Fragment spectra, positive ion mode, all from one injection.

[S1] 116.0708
**big peaks, > 50 %** 70.065 [C4H8N+ (CH2O2 lost)]
**mid-size peaks, 10–50 %** 41.039 [C3H5+ (C2H5NO2 lost)] 43.054 [C3H7+ (C2H3NO2 lost)] 58.066 [C3H8N+ (C2H2O2 lost)]
**small peaks, ≤ 10 %** 41.060 44.050 [C2H6N+ (C3H4O2 lost)] 56.049 [C3H6N+ (C2H4O2 lost)] 71.071 74.061
What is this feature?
[M+H]+ of C5H9NO2; a weak lead is Proline, O=C(O)C1CCCN1 or something close to it. Likely class: Carboxylic acids and derivatives. Eluted at 23.6 min.
Candidates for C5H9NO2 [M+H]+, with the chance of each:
- Proline, O=C(O)C1CCCN1, p=0.29
- not listed, p=0.71

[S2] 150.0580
**big peaks, > 50 %** 56.050 [C3H6N+ (C2H6O2S lost)] 61.011 [C2H5S+ (C3H7NO2 lost)]
**mid-size peaks, 10–50 %** 70.064 74.059 [C3H8NO+ (C2H4OS lost)] 87.026 [C4H7S+ (CH5NO2 lost)] 88.075 [C4H10NO+ (CH2OS lost)] 105.000 [C3H5O2S+ (C2H7N lost)] 110.083
**small peaks, ≤ 10 %** 42.033 [C2H4N+ (C3H8O2S lost)] 95.062
Annotation?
[M+H]+ of C5H11NO2S; a weak lead is Methionine, CSCCC(N)C(=O)O or something close to it. Likely class: Carboxylic acids and derivatives. Eluted at 22.4 min.
Candidates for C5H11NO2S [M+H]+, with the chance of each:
- Methionine, CSCCC(N)C(=O)O, p=0.43
- not listed, p=0.57

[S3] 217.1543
**big peaks, > 50 %** 84.081 [C5H10N+ (C5H11NO3 lost)] 217.153 [precursor]
**mid-size peaks, 10–50 %** 46.065 [C2H8N+ (C8H13NO3 lost)] 72.044 [C3H6NO+ (C7H15NO2 lost)] 85.065 [C5H9O+ (C5H12N2O2 lost)] 86.097 [C5H12N+ (C5H9NO3 lost)] 114.127 [C7H16N+ (C3H5NO3 lost)] 116.069 128.107 [C7H14NO+ (C3H7NO2 lost)] 130.122 [C7H16NO+ (C3H5NO2 lost)]
What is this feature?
Ion C10H21N2O3+, likely [M+H]+ of C10H20N2O3; structure open. Likely class: Carboxylic acids and derivatives. Eluted at 26.8 min.

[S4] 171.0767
**big peaks, > 50 %** 96.068 125.070 [C6H9N2O+ (CH2O2 lost)]
**mid-size peaks, 10–50 %** 171.075 [precursor]
**small peaks, ≤ 10 %** 55.054 57.071 93.042 95.060 [C5H7N2+ (C2H4O3 lost)] 97.075 [C5H9N2+ (C2H2O3 lost)] 153.010 153.062
What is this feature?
Tentatively 1-methyl-5-imidazolelactic acid, Cn1cncc1CC(O)C(=O)O (C7H10N2O3, [M+H]+). Likely class: Azoles. Eluted at 25.9 min.
Candidates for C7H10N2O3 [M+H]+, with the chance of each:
- 1-methyl-5-imidazolelactic acid, Cn1cncc1CC(O)C(=O)O, p=0.54
- 2-hydroxy-3-(1-methylimidazol-4-yl)propanoic acid, Cn1cnc(CC(O)C(=O)O)c1, p=0.07
- not listed, p=0.39

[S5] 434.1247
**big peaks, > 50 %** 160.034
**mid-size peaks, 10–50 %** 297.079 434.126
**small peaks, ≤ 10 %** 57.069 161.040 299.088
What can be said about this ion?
Formula candidates: C19H25NNaO7S+ 0.30. Eluted at 22.7 min.

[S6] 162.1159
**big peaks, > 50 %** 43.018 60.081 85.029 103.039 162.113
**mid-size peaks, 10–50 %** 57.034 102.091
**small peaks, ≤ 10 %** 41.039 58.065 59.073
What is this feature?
Unknown. Eluted at 23.7 min.

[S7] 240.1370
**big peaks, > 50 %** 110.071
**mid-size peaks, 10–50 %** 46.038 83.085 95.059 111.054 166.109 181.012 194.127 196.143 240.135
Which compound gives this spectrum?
Fragments with one fitting formula: 83.085 C6H11+. Eluted at 24.2 min.

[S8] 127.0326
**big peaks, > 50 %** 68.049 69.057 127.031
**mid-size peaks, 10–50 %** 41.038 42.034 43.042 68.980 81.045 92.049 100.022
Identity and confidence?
Precursor loses HCN to 100.022. Formula candidates: C5H7N2S+ 0.81. If right, neutral C5H6N2S, [M+H]+. If C5H7N2S+: main product ions: 100.022 C4H6NS+, 81.045 C4H5N2+, 68.980 C3HS+, 68.049 C4H6N+, 42.034 C2H4N+, 41.038 C3H5+. Eluted at 26.4 min.

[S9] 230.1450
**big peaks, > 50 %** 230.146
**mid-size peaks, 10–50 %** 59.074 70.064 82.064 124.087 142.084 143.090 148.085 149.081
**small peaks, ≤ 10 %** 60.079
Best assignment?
Fragments with one fitting formula: 124.087 C6H10N3+. Eluted at 23.9 min.

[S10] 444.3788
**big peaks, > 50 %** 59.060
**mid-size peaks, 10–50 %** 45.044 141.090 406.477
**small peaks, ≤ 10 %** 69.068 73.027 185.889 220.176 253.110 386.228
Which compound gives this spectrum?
Fragments with one fitting formula: 59.060 C2H7N2+. Formula candidates: C24H50N3O4+ 0.17. Eluted at 25.5 min.

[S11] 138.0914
**big peaks, > 50 %** 121.088 [C8H11N+•] 138.091 [precursor]
**mid-size peaks, 10–50 %** 95.072
**small peaks, ≤ 10 %** 43.019 69.070 [C5H9+ (C3H3NO lost)] 77.039 [C6H5+ (C2H7NO lost)] 79.054 [C6H7+ (C2H5NO lost)] 94.060 105.059 110.098
Identity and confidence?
Ion C8H12NO+, likely [M+H]+ of C8H11NO; structure open. Eluted at 26.4 min.
Candidates, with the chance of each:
- 2,4,6-Trimethylpyridine 1-oxide, Cc1cc(C)[n+]([O-])c(C)c1 as [M+H]+, p=0.25
- 1-hydroxy-2,4,5-trimethylpyridin-1-ium, Cc1cc(C)[n+](O)cc1C as [M]+, p=0.13
- 1-hydroxy-2,3,6-trimethylpyridin-1-ium, Cc1ccc(C)[n+](O)c1C as [M]+, p=0.09
- 1-hydroxy-2,3,4-trimethylpyridin-1-ium, Cc1cc[n+](O)c(C)c1C as [M]+, p=0.07
- 2,3,5-trimethyl-1-oxidopyridin-1-ium, Cc1cc(C)c(C)[n+]([O-])c1 as [M+H]+, p=0.04
- not listed, p=0.42

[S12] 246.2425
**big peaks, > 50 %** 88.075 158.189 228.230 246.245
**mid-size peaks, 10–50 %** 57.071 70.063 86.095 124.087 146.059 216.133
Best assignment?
Unknown. Eluted at 26.8 min.

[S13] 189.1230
**big peaks, > 50 %** 72.081 [C4H10N+ (C4H7NO3 lost)]
**mid-size peaks, 10–50 %** 84.078 98.058 116.071 [C5H10NO2+ (C3H7NO lost)]
**small peaks, ≤ 10 %** 105.068 148.086 170.039 172.082 189.124 [precursor]
Which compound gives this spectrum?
Ion C8H17N2O3+, likely [M+H]+ of C8H16N2O3; structure open. Eluted at 27.9 min.
Candidates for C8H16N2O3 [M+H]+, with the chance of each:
- Val-L-Ala, CC(NC(=O)C(N)C(C)C)C(=O)O, p=0.08
- NCCCCNC(=O)CC(O)C=O (in silico), p=0.04
- not listed, p=0.88

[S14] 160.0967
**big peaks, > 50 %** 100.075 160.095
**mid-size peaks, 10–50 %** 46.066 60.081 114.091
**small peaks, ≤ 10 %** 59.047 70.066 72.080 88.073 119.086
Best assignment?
Precursor loses CH2O2 to 114.091, C2H4O2 to 100.075. Formula candidates: C7H14NO3+ 0.90. If right, neutral C7H13NO3, [M+H]+. If C7H14NO3+: main product ions: 114.091 C6H12NO+, 100.075 C5H10NO+, 72.080 C4H10N+, 60.081 C3H10N+. Eluted at 24.0 min.

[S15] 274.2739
**big peaks, > 50 %** 274.274 [precursor]
**mid-size peaks, 10–50 %** 43.055 [C3H7+] 71.085 [C5H11+] 106.087 [C4H12NO2+ (C12H24 lost)]
**small peaks, ≤ 10 %** 88.073 102.089 150.054 155.081 246.012 256.264 [C16H34NO+ (H2O lost)]
What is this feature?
Ion formula C16H36NO2+; adduct and structure open. Eluted at 22.7 min.
Candidates, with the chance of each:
- Palmitic acid, CCCCCCCCCCCCCCCC(=O)O as [M+NH4]+, p=0.30
- Lauryldiethanolamine, CCCCCCCCCCCCN(CCO)CCO as [M+H]+, p=0.24
- not listed, p=0.46

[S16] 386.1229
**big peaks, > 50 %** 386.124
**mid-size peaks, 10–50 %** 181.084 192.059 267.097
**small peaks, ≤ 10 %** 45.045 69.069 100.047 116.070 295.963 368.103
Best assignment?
Fragments with one fitting formula: 116.070 C5H10NO2+, 69.069 C5H9+. Eluted at 22.2 min.

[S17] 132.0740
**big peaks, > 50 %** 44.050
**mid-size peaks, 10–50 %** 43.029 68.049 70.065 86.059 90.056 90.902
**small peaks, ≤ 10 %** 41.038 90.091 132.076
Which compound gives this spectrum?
No confident match or formula. Eluted at 27.2 min.

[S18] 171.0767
**big peaks, > 50 %** 96.068 125.070 [C6H9N2O+ (CH2O2 lost)] 171.075 [precursor]
**mid-size peaks, 10–50 %** 97.076 [C5H9N2+ (C2H2O3 lost)]
**small peaks, ≤ 10 %** 55.054 [C4H7+ (C3H4N2O3 lost)] 58.065 [C3H8N+ (C4H3NO3 lost)] 68.050 [C4H6N+ (C3H5NO3 lost)] 73.040 [C2H5N2O+ (C5H6O2 lost)] 96.939 129.067 [C5H9N2O2+ (C2H2O lost)]
Best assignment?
Tentatively 1-methyl-5-imidazolelactic acid, Cn1cncc1CC(O)C(=O)O (C7H10N2O3, [M+H]+). Likely class: Azoles. Eluted at 26.5 min.
Candidates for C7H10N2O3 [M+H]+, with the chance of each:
- 1-methyl-5-imidazolelactic acid, Cn1cncc1CC(O)C(=O)O, p=0.53
- 2-hydroxy-3-(1-methylimidazol-4-yl)propanoic acid, Cn1cnc(CC(O)C(=O)O)c1, p=0.07
- not listed, p=0.40

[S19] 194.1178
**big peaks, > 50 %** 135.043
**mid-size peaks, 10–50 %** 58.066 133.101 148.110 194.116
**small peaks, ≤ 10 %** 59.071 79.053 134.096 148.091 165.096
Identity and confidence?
Fragments with one fitting formula: 133.101 C10H13+, 58.066 C3H8N+. Eluted at 26.1 min.

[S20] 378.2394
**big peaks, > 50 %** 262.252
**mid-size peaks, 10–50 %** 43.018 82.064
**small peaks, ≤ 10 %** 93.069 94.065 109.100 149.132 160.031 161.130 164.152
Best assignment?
Ion formula C18H37NO5P+; adduct and structure open. Eluted at 22.8 min.

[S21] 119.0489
**big peaks, > 50 %** 65.038 [C5H5+ (C3H2O lost)] 91.054 [C7H7+ (CO lost)]
**mid-size peaks, 10–50 %** 58.064 59.069 60.077
**small peaks, ≤ 10 %** 45.032 46.037 51.023 [C4H3+ (C4H4O lost)] 70.063 119.049 [precursor]
Identity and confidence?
Ion formula C8H7O+; adduct and structure open. Eluted at 24.5 min.
Candidates, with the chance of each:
- Phenylacetic acid, O=C(O)Cc1ccccc1 as [M+H-H2O]+, p=0.30
- Benzofuran, c1ccc2occc2c1 as [M+H]+, p=0.14
- not listed, p=0.56

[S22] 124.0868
**big peaks, > 50 %** 42.034 [C2H4N+ (C4H6N2 lost)] 83.061 [C4H7N2+ (C2H3N lost)] 124.086 [precursor]
**mid-size peaks, 10–50 %** 78.043 107.062
**small peaks, ≤ 10 %** 56.048 77.035 79.053 95.057 96.052
Which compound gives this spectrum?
Ion formula C6H10N3+; adduct and structure open. A better scan would help confirm this. Eluted at 24.4 min.

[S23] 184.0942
**big peaks, > 50 %** 42.042 69.069 [C5H9+ (C2H6NNaO3 lost)] 86.095 [C5H12N+ (C2H3NaO3 lost)] 102.089
**mid-size peaks, 10–50 %** 55.053 [C4H7+ (C3H8NNaO3 lost)] 70.063 125.021 [C4H6NaO3+ (C3H9N lost)] 146.067
**small peaks, ≤ 10 %** 102.134 103.062
Identity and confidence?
Tentatively Carnitine, C[N+](C)(C)CC(O)CC(=O)O (C7H15NO3, [M+Na]+). A better scan would help confirm this. Eluted at 22.0 min.
Candidates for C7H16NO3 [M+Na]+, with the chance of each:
- Carnitine, C[N+](C)(C)CC(O)CC(=O)O, p=0.67
- not listed, p=0.33

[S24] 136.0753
**big peaks, > 50 %** 91.054 [C7H7+ (CH3NO lost)]
**mid-size peaks, 10–50 %** 55.016 65.039 [C5H5+ (C3H5NO lost)] 95.060
**small peaks, ≤ 10 %** 41.038 56.057 67.055 107.047 119.046 119.065
Which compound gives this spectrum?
Ion formula C8H10NO+; adduct and structure open. Likely class: Phenols. A better scan would help confirm this. Eluted at 25.3 min.

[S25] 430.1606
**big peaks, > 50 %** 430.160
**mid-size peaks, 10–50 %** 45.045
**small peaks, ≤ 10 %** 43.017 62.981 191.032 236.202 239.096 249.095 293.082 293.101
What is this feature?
Fragments with one fitting formula: 43.017 C2H3O+. Eluted at 22.0 min.

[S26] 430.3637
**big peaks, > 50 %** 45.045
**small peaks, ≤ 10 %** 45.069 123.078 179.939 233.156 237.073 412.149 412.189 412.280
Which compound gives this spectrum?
Formula candidates: C23H48N3O4+ 0.33. Eluted at 24.2 min.

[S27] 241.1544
**big peaks, > 50 %** 241.154 [precursor]
**mid-size peaks, 10–50 %** 58.065 [C3H8N+ (C9H13NO3 lost)] 84.082 [C5H10N+ (C7H11NO3 lost)]
**small peaks, ≤ 10 %** 57.070 [C4H9+ (C8H12N2O3 lost)] 73.037 98.092 119.085 [C9H11+ (C3H10N2O3 lost)] 196.094 198.220 214.164
Best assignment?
Best ion formula, uncertain: C12H21N2O3+. This spectrum alone may not be enough to confirm it. Eluted at 23.0 min.

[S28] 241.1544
**big peaks, > 50 %** 241.155 [precursor]
**mid-size peaks, 10–50 %** 58.066 [C3H8N+ (C9H13NO3 lost)] 84.080 [C5H10N+ (C7H11NO3 lost)]
**small peaks, ≤ 10 %** 73.040 [C2H5N2O+ (C10H16O2 lost)] 98.096 [C6H12N+ (C6H9NO3 lost)] 124.076 [C7H10NO+ (C5H11NO2 lost)] 128.108 [C7H14NO+ (C5H7NO2 lost)] 145.099 178.084 196.094
What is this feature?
Best ion formula, uncertain: C12H21N2O3+. This spectrum alone may not be enough to confirm it. Eluted at 22.3 min.

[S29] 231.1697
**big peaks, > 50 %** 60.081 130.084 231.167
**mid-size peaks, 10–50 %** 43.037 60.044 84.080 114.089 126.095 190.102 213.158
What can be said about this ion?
Fragments with one fitting formula: 84.080 C5H10N+, 60.081 C3H10N+, 60.044 C2H6NO+. Eluted at 27.6 min.

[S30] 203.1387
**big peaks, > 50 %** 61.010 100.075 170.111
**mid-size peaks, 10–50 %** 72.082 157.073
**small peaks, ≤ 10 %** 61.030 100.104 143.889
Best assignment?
Best ion formula, uncertain: C9H19N2O3+. Eluted at 23.7 min.

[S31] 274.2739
**big peaks, > 50 %** 274.274 [precursor]
**mid-size peaks, 10–50 %** 44.050 [C2H6N+] 88.076 [C4H10NO+ (C12H26O lost)] 106.085
**small peaks, ≤ 10 %** 43.054 [C3H7+] 57.069 70.066 102.093 123.082 155.082
What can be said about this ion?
[M+H]+ of C16H35NO2; a weak lead is Lauryldiethanolamine, CCCCCCCCCCCCN(CCO)CCO or something close to it. Eluted at 22.1 min.
Candidates, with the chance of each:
- Lauryldiethanolamine, CCCCCCCCCCCCN(CCO)CCO as [M+H]+, p=0.39
- Palmitic acid, CCCCCCCCCCCCCCCC(=O)O as [M+NH4]+, p=0.39
- not listed, p=0.22

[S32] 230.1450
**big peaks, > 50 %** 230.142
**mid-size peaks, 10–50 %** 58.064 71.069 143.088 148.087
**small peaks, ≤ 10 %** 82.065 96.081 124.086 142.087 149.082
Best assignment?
Unassigned. Eluted at 23.2 min.

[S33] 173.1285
**big peaks, > 50 %** 70.065 [C4H8N+ (C4H9NO2 lost)]
**mid-size peaks, 10–50 %** 58.065 [C3H8N+ (C5H9NO2 lost)] 102.055 [C4H8NO2+ (C4H9N lost)] 116.069 117.068 173.125
**small peaks, ≤ 10 %** 91.054 [C7H7+ (CH10N2O2 lost)] 98.059 112.096 114.115
Which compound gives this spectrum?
Ion C8H17N2O2+, likely [M+H]+ of C8H16N2O2; structure open. A better scan would help confirm this. Eluted at 23.2 min.
Candidates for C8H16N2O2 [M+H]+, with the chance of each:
- 2-(1,4-dimethylpiperazin-2-yl)acetic acid, CN1CCN(C)C(CC(=O)O)C1, p=0.37
- not listed, p=0.63

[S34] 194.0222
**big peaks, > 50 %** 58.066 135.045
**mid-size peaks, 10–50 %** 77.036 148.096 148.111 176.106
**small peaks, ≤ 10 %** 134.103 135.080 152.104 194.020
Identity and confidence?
Fragments with one fitting formula: 58.066 C3H8N+. Eluted at 22.2 min.

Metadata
Sample origin: Homo sapiens
Instrument: 6545 Q-TOF LC/MS
Dose: 10 uL injection
Study: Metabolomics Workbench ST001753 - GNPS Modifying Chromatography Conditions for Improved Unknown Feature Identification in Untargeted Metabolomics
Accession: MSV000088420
